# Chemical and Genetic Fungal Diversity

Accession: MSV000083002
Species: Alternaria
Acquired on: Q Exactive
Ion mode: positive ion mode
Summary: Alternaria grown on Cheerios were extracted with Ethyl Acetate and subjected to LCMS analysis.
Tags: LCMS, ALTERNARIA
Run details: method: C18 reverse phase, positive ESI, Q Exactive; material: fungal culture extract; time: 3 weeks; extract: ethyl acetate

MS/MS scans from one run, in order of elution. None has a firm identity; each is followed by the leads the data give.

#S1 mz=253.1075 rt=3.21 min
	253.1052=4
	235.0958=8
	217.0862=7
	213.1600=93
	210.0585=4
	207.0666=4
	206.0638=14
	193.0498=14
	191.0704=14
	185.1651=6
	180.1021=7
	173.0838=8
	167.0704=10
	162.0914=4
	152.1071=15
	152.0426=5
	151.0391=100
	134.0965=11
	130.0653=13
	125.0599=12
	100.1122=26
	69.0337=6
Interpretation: Tentative composition C13H17O5+.

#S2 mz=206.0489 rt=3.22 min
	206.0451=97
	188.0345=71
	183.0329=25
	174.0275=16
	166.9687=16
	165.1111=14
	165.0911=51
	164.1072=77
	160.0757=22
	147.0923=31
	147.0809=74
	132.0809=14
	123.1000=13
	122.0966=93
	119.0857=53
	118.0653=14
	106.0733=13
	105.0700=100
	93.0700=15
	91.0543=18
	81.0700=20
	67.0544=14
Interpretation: Low-mass fragments fit 118.0653 C8H8N+, 91.0543 C7H7+, 81.0700 C6H9+, 67.0544 C5H7+. Possible markers: 91.0543 (benzyl or tropylium). Formula: undetermined. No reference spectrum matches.

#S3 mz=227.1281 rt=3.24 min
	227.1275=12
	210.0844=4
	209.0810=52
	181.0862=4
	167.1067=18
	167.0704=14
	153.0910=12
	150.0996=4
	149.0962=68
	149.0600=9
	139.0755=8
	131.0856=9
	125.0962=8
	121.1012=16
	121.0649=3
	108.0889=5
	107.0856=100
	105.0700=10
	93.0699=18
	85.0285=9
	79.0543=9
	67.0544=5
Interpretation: C12H19O4+; most likely C12H18O4 as [M+H]+. No structure assigned.
Annotated peaks: m/z 227.1275 precursor; m/z 167.1067 C10H15O2+ (C2H4O2 lost); m/z 167.0704 C9H11O3+ (C3H8O lost); m/z 153.0910 C9H13O2+ (C3H6O2 lost); m/z 149.0962 C10H13O+ (C2H6O3 lost); m/z 149.0600 C9H9O2+ (C3H10O2 lost); m/z 139.0755 C8H11O2+ (C4H8O2 lost); m/z 131.0856 C10H11+ (C2H8O4 lost); m/z 125.0962 C8H13O+; m/z 121.1012 C9H13+; m/z 107.0856 C8H11+; m/z 105.0700 C8H9+; m/z 93.0699 C7H9+; m/z 85.0285 C4H5O2+; m/z 79.0543 C6H7+; m/z 67.0544 C5H7+

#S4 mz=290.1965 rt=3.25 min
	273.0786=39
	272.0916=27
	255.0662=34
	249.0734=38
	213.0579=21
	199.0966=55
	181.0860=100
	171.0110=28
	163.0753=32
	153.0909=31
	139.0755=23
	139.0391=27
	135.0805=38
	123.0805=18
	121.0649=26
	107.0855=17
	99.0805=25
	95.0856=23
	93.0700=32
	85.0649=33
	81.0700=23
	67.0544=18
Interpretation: Tentative composition C14H28NO5+.
Annotated peaks: m/z 153.0909 C9H13O2+; m/z 139.0755 C8H11O2+; m/z 139.0391 C7H7O3+; m/z 135.0805 C9H11O+; m/z 123.0805 C8H11O+; m/z 121.0649 C8H9O+; m/z 107.0855 C8H11+; m/z 99.0805 C6H11O+; m/z 95.0856 C7H11+; m/z 93.0700 C7H9+; m/z 85.0649 C5H9O+; m/z 81.0700 C6H9+; m/z 67.0544 C5H7+

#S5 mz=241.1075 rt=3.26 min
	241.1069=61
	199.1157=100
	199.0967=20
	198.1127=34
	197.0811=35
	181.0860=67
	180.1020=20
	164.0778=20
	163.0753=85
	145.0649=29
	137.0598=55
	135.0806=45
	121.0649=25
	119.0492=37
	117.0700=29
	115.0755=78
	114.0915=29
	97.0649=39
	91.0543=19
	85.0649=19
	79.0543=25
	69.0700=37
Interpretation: C12H17O5+; most likely C12H16O5 as [M+H]+. No structure assigned.
Annotated peaks: m/z 241.1069 precursor; m/z 199.0967 C10H15O4+ (C2H2O lost); m/z 197.0811 C10H13O4+ (C2H4O lost); m/z 181.0860 C10H13O3+ (C2H4O2 lost); m/z 163.0753 C10H11O2+ (C2H6O3 lost); m/z 145.0649 C10H9O+ (C2H8O4 lost); m/z 137.0598 C8H9O2+; m/z 135.0806 C9H11O+; m/z 121.0649 C8H9O+; m/z 119.0492 C8H7O+; m/z 117.0700 C9H9+; m/z 115.0755 C6H11O2+; m/z 97.0649 C6H9O+; m/z 91.0543 C7H7+; m/z 85.0649 C5H9O+; m/z 79.0543 C6H7+; m/z 69.0700 C5H9+

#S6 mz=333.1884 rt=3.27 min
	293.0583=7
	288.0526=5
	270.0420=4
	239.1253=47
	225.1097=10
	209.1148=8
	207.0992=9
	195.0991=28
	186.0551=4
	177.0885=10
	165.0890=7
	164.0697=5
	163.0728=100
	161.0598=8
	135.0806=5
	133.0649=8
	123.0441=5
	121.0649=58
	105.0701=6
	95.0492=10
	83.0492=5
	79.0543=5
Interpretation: C12H25N6O5+; most likely C12H24N6O5 as [M+H]+. No structure assigned.
Structure candidates for C12H24N6O5 [M+H]+, most likely first: COCN(COC)c1nc(NCO)nc(N(COC)COC)n1 0.47; COCNc1nc(N(CO)COC)nc(N(COC)COC)n1 0.30; none of these 0.23
Annotated peaks: m/z 239.1253 C9H15N6O2+ (C3H10O3 lost); m/z 177.0885 C7H9N6+; m/z 165.0890 C6H9N6+; m/z 163.0728 C6H7N6+; m/z 123.0441 C7H7O2+; m/z 121.0649 C8H9O+; m/z 105.0701 C8H9+; m/z 95.0492 C6H7O+; m/z 83.0492 C5H7O+; m/z 79.0543 C6H7+

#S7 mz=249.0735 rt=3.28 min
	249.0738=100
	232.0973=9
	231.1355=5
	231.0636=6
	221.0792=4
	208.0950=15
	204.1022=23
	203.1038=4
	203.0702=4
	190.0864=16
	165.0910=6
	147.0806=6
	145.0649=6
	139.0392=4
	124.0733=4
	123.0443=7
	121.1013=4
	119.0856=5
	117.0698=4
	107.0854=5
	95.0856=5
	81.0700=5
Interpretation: Composition C11H14NaO5+; not identified further. A better scan would help confirm this.

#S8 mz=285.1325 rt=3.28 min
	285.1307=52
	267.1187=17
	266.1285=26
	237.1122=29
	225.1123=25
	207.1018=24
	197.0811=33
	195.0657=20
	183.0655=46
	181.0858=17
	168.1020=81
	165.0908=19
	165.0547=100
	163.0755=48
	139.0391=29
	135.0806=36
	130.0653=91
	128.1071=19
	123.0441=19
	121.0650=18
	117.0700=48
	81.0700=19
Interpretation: Precursor loses C2H4O2 to 225.1123. Low-mass fragments fit 139.0391 C7H7O3+, 135.0806 C9H11O+, 130.0653 C9H8N+, 128.1071 C7H14NO+, 123.0441 C7H7O2+, 121.0650 C8H9O+, 117.0700 C9H9+, 81.0700 C6H9+. Possible markers: 130.0653 (indole methylene). Formula: undetermined. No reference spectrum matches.

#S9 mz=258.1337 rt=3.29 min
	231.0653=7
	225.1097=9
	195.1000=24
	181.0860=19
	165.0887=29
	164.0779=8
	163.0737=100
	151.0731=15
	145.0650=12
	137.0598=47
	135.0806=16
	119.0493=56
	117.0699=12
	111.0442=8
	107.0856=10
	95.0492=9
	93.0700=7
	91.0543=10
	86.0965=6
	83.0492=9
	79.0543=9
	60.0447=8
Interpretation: C12H20NO5+; most likely C12H16O5 as [M+NH4]+. No structure assigned.

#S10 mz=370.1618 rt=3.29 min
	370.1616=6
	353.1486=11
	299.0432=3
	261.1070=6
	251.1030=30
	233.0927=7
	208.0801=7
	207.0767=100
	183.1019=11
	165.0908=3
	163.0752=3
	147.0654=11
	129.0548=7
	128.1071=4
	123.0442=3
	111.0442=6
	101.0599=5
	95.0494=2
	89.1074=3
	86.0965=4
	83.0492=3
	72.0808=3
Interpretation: Low-mass fragments fit 147.0654 C6H11O4+, 129.0548 C6H9O3+, 111.0442 C6H7O2+, 101.0599 C5H9O2+. Formula candidates: C16H24N3O7+, score 0.10. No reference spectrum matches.

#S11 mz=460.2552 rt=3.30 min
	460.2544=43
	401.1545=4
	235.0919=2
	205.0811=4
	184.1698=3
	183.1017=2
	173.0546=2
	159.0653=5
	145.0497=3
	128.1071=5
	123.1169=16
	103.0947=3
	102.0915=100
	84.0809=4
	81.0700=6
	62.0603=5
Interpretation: Tentative composition C22H38NO9+. A better scan would help confirm this.
Structure candidates for C22H37NO9 [M+H]+, most likely first: COC(=O)CCC(=O)OCCOC(=O)CCC(=O)OCCN1C(C)(C)CC(O)CC1(C)C (in silico) 0.10; none of these 0.90
Annotated peaks: m/z 460.2544 precursor; m/z 159.0653 C7H11O4+; m/z 128.1071 C7H14NO+; m/z 123.1169 C9H15+; m/z 102.0915 C5H12NO+; m/z 81.0700 C6H9+; m/z 62.0603 C2H8NO+

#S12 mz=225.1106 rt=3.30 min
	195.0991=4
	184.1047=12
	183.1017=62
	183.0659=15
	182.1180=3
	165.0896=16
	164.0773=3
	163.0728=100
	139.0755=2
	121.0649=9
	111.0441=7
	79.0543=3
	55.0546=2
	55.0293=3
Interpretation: Precursor loses C2H4O2 to 165.0896. Low-mass fragments fit 121.0649 C8H9O+, 111.0441 C6H7O2+. Formula: undetermined. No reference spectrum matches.

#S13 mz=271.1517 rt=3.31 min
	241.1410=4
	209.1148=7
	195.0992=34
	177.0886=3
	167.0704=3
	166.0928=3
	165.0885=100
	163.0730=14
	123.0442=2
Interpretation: Tentative composition C12H24NaO5+. Another ion of the same compound would help confirm this.
Annotated peaks: m/z 241.1410 C11H22NaO4+ (CH2O lost); m/z 209.1148 C10H18NaO3+ (C2H6O2 lost); m/z 195.0992 C9H16NaO3+ (C3H8O2 lost); m/z 165.0885 C8H14NaO2+

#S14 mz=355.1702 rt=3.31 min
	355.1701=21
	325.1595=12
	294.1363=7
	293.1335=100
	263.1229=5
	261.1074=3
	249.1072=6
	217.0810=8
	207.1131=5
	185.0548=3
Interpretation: Tentative composition C12H24N6NaO5+.
Structure candidates for C12H24N6O5 [M+Na]+, most likely first: COCN(COC)c1nc(NCO)nc(N(COC)COC)n1 0.20; COCNc1nc(N(CO)COC)nc(N(COC)COC)n1 0.15; none of these 0.65
Annotated peaks: m/z 355.1701 precursor; m/z 325.1595 C11H22N6NaO4+ (CH2O lost); m/z 293.1335 C10H18N6NaO3+ (C2H6O2 lost); m/z 263.1229 C9H16N6NaO2+ (C3H8O3 lost); m/z 249.1072 C8H14N6NaO2+

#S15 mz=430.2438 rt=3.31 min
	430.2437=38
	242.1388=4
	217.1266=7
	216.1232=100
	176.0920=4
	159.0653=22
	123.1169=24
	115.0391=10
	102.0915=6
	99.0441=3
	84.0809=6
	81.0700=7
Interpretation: Likely COC(=O)CCC(=O)OCCN1C(C)(C)CC(OC(=O)CCC(=O)OC)CC1(C)C (C21H35NO8, [M+H]+). Class: Carboxylic acids and derivatives.
Structure candidates for C21H35NO8 [M+H]+, most likely first: COC(=O)CCC(=O)OCCN1C(C)(C)CC(OC(=O)CCC(=O)OC)CC1(C)C 0.78; none of these 0.22
Annotated peaks: m/z 430.2437 precursor; m/z 242.1388 C12H20NO4+; m/z 216.1232 C10H18NO4+; m/z 176.0920 C7H14NO4+; m/z 159.0653 C7H11O4+; m/z 123.1169 C9H15+; m/z 115.0391 C5H7O3+; m/z 102.0915 C5H12NO+; m/z 84.0809 C5H10N+ tetrahydropyridinium (piperidine type); m/z 81.0700 C6H9+

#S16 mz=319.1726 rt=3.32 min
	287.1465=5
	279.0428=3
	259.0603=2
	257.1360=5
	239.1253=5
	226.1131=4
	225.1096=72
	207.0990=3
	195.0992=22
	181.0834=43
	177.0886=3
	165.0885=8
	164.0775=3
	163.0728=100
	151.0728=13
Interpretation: Tentatively COCN(CO)c1nc(NCO)nc(N(COC)COC)n1 or a related isomer (C11H22N6O5, [M+H]+).
Structure candidates for C11H22N6O5 [M+H]+, most likely first: COCN(CO)c1nc(NCO)nc(N(COC)COC)n1 0.30; COCNc1nc(N(CO)COC)nc(N(CO)COC)n1 0.24; none of these 0.46
Annotated peaks: m/z 287.1465 C10H19N6O4+ (CH4O lost); m/z 257.1360 C9H17N6O3+ (C2H6O2 lost); m/z 239.1253 C9H15N6O2+ (C2H8O3 lost); m/z 225.1096 C8H13N6O2+ (C3H10O3 lost); m/z 165.0885 C6H9N6+; m/z 163.0728 C6H7N6+

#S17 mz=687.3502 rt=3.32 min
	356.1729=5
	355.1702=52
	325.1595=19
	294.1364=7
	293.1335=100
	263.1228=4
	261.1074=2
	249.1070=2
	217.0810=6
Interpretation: Tentative composition C24H48N12NaO10+. Another ion of the same compound would help confirm this.
Annotated peaks: m/z 217.0810 C7H10N6NaO+

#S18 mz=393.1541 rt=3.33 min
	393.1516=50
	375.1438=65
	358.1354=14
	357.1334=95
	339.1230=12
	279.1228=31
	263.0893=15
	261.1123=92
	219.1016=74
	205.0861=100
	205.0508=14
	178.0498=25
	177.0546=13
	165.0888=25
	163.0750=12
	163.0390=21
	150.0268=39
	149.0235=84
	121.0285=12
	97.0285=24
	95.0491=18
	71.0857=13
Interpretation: Precursor loses H2O to 375.1438, 2 H2O to 357.1334, 3 H2O to 339.1230, C5H8O4 to 261.1123. Low-mass fragments fit 97.0285 C5H5O2+, 95.0491 C6H7O+, 71.0857 C5H11+. Formula: undetermined. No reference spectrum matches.

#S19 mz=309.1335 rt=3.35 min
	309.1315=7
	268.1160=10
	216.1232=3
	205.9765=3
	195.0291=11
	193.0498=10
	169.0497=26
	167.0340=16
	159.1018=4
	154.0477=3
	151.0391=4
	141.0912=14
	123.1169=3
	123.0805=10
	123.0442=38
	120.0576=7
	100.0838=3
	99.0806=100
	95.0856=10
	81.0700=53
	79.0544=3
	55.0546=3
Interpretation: [M+H]+ of C16H20O6; best candidate, uncertain: 11-Hydroxycurvularin, CC1CCCC(O)CC(=O)c2c(O)cc(O)cc2CC(=O)O1.
Structure candidates for C16H20O6 [M+H]+, most likely first: 11-Hydroxycurvularin, CC1CCCC(O)CC(=O)c2c(O)cc(O)cc2CC(=O)O1 0.68; Curvulone C, CC1CCCC(CC(=O)c2c(O)cc(O)cc2CC(=O)O)O1 0.09; Sumalactone D, CC(O)C1CCCCC(=O)c2c(O)cc(O)cc2CC(=O)O1 0.04; none of these 0.19
Annotated peaks: m/z 309.1315 precursor; m/z 195.0291 C9H7O5+; m/z 193.0498 C10H9O4+; m/z 169.0497 C8H9O4+; m/z 167.0340 C8H7O4+; m/z 151.0391 C8H7O3+; m/z 141.0912 C8H13O2+; m/z 123.0805 C8H11O+; m/z 123.0442 C7H7O2+; m/z 99.0806 C6H11O+; m/z 95.0856 C7H11+; m/z 81.0700 C6H9+

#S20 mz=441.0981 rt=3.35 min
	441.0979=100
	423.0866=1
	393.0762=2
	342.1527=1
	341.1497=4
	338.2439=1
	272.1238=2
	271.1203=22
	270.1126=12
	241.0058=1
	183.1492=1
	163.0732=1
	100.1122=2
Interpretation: Low-mass fragments fit 100.1122 C6H14N+. Formula candidates: C20H23Cl2N2O5+, score 0.14. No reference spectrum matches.

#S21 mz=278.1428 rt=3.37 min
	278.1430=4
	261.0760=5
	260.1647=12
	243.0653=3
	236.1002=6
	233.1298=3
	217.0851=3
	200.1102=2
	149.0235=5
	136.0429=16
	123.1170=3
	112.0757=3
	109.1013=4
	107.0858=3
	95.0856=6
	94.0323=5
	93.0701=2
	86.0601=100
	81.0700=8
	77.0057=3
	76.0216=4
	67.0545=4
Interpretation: Low-mass fragments fit 95.0856 C7H11+, 86.0601 C4H8NO+, 81.0700 C6H9+. Formula candidates: C12H24NO4S+, score 0.18. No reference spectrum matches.

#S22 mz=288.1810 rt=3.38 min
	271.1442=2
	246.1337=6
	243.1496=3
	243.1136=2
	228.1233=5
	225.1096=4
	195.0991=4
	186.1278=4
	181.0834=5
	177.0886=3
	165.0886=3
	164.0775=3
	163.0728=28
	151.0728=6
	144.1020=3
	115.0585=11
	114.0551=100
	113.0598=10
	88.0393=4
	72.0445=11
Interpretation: Tentative composition C14H26NO5+.
Structure candidates for C14H25NO5 [M+H]+, most likely first: CC(C)COCC(CC(C)C)NC(=O)C1OC1C(=O)O 0.31; ditert-butyl 4-hydroxypyrrolidine-1,3-dicarboxylate, CC(C)(C)OC(=O)C1CN(C(=O)OC(C)(C)C)CC1O 0.04; none of these 0.65
Annotated peaks: m/z 246.1337 C11H20NO5+ (C3H6 lost); m/z 228.1233 C11H18NO4+ (C3H8O lost); m/z 114.0551 C5H8NO2+; m/z 113.0598 C6H9O2+; m/z 72.0445 C3H6NO+
